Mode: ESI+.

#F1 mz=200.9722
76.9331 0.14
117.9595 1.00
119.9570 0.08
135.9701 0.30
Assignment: Likely inorganic or metal-containing ion. tR 8.5 min.

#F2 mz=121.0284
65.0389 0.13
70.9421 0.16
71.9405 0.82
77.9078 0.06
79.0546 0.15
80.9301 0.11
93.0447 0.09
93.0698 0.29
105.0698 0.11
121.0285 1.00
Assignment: The ion is C7H5O2+. Possibly formed in the source. tR 8.6 min.

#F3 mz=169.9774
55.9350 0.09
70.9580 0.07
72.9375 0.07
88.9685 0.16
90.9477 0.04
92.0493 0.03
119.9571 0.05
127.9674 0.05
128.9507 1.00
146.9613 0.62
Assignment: Likely inorganic or metal-containing ion. tR 8.6 min.

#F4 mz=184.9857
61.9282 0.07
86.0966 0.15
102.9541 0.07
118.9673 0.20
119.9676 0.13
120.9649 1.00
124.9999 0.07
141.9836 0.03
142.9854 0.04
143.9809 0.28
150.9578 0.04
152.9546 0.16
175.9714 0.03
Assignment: Likely inorganic or metal-containing ion. tR 8.6 min.

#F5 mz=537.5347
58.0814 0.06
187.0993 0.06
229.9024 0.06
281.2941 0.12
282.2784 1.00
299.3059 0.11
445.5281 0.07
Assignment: Tentatively N-[2-(hexadecanoylamino)ethyl]hexadecanamide, CCCCCCCCCCCCCCCC(=O)NCCNC(=O)CCCCCCCCCCCCCCC or a related isomer (C34H68N2O2, [M+H]+). Likely class: Fatty Acyls. tR 8.7 min.
Possible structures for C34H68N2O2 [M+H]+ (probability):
  N-[2-(hexadecanoylamino)ethyl]hexadecanamide, CCCCCCCCCCCCCCCC(=O)NCCNC(=O)CCCCCCCCCCCCCCC 42%
  2-hexyl-N-[2-(2-hexyldecanoylamino)ethyl]decanamide, CCCCCCCCC(CCCCCC)C(=O)NCCNC(=O)C(CCCCCC)CCCCCCCC 4%
  none of these 54%

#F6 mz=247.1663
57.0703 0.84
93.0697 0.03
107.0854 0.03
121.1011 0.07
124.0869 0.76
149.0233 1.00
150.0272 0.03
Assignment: Main product ions: 124.0869 C6H10N3+, 57.0703 C4H9+. Tentative composition C12H19N6+. tR 8.7 min.

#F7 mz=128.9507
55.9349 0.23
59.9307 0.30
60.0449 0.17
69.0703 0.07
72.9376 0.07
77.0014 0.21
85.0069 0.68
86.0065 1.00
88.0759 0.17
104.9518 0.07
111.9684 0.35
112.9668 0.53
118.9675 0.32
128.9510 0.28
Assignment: Likely inorganic or metal-containing ion. This scan alone may not settle the call. tR 8.7 min.

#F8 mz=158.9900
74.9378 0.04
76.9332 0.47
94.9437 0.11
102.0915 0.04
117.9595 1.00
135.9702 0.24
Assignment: Likely inorganic or metal-containing ion. tR 8.7 min.

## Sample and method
Organism: Mus musculus
Mass spectrometer: Q Exactive
Study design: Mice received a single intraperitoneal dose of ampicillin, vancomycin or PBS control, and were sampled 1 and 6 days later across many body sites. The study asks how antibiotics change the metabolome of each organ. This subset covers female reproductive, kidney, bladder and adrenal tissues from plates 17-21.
This injection: extract: methanol-water (1:1); sex: female; material: ovary; method: C18 reverse phase, positive ESI, Q Exactive
Title: ABX 3D Mouse Plates 17-21
Tags: Antibiotics, mouse models
Accession: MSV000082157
